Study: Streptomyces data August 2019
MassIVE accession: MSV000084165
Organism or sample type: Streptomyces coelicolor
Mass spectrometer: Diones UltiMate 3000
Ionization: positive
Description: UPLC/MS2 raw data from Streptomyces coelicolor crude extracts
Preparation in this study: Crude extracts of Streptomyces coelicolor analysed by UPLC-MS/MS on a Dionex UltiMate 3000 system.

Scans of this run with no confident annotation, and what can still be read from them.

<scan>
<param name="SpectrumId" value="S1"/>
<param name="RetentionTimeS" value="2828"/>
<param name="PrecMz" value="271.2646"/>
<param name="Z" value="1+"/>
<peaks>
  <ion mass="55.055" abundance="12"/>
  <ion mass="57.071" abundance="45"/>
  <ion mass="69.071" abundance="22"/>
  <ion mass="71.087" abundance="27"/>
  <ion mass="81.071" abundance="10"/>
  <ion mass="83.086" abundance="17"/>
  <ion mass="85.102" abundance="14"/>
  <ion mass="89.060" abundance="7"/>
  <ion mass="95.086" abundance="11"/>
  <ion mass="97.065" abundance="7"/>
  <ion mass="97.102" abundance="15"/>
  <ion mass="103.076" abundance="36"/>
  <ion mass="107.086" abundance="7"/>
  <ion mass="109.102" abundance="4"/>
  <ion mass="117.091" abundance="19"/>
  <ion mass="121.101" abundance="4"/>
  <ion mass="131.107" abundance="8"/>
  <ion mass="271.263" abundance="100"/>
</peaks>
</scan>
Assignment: Low-mass fragments fit 117.091 C6H13O2+, 103.076 C5H11O2+, 97.102 C7H13+, 89.060 C4H9O2+, 85.102 C6H13+, 83.086 C6H11+, 71.087 C5H11+, 69.071 C5H9+, 55.055 C4H7+. Formula: undetermined. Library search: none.

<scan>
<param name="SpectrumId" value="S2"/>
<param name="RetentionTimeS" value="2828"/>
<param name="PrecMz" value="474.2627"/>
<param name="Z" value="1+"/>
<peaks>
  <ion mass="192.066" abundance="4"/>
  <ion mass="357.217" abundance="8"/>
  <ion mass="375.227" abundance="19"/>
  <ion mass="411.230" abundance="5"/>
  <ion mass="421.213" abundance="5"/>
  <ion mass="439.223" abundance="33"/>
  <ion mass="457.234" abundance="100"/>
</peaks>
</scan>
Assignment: Ion formula probably C25H36N3O6+.

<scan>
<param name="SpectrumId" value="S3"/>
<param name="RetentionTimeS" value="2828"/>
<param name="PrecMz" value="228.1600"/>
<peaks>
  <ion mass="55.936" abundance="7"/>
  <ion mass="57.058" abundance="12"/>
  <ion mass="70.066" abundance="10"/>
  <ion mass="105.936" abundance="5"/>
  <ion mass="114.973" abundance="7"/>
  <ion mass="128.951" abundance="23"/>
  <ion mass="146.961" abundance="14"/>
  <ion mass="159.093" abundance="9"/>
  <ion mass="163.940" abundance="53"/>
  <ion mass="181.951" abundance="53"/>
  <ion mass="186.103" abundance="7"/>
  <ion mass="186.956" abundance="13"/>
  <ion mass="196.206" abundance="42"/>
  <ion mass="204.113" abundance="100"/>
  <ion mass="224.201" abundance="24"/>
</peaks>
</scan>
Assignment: Low-mass fragments fit 70.066 C4H8N+. Formula: undetermined. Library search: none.

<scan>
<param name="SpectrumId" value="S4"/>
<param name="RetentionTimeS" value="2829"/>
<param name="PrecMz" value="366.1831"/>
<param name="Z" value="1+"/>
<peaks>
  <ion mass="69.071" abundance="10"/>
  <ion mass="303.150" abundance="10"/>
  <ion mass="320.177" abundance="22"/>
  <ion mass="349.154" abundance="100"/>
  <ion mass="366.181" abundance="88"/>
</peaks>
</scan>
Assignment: Neutral losses: CH2O2 to 320.177. Low-mass fragments fit 69.071 C5H9+. Formula: undetermined. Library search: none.

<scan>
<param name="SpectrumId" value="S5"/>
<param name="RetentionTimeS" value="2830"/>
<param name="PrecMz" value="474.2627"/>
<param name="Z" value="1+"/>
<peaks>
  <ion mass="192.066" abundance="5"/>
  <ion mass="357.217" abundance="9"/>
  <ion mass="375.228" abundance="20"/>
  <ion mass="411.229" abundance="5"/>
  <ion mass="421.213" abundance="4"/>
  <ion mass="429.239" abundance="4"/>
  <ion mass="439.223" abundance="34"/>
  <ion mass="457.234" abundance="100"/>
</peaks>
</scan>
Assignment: Ion formula probably C25H36N3O6+.

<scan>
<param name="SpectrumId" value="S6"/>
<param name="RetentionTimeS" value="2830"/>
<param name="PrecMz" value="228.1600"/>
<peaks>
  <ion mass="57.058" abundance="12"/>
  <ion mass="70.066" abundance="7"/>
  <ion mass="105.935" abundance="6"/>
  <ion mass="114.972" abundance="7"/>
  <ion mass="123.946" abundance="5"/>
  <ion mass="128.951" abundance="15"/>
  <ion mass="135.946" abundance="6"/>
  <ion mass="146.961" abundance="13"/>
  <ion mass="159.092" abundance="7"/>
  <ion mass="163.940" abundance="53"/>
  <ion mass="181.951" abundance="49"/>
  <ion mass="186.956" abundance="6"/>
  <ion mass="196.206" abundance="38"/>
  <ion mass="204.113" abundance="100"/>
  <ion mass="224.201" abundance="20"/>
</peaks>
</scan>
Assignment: Ion formula probably C12H22NO3+. This spectrum alone may not be enough to confirm it. Much of the strong signal is not assigned to this ion.

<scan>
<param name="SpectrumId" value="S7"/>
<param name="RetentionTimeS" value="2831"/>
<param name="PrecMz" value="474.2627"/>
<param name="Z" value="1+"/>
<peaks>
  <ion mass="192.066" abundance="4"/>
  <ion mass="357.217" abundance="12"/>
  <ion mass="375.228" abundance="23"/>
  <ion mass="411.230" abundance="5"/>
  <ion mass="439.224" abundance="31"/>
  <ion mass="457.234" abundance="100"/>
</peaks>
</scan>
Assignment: Ranked ion formulas (unconfirmed): C21H42NNaO7P+ (score 0.37, explains 90%). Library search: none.

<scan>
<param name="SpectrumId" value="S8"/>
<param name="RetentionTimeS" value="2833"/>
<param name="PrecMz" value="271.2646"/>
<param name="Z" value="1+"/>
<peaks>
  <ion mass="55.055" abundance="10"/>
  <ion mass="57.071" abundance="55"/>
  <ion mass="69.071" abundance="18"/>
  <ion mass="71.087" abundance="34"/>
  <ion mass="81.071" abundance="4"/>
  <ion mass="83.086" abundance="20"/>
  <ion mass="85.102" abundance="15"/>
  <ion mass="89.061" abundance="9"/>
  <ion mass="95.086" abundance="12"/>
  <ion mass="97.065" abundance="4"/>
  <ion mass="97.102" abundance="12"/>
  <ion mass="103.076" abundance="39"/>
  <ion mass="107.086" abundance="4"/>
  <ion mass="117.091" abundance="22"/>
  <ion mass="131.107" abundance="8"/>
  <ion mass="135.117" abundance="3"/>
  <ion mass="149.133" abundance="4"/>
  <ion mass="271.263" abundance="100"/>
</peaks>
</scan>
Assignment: Low-mass fragments fit 103.076 C5H11O2+, 97.102 C7H13+, 89.061 C4H9O2+, 85.102 C6H13+, 83.086 C6H11+, 71.087 C5H11+, 69.071 C5H9+. Formula: undetermined. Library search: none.
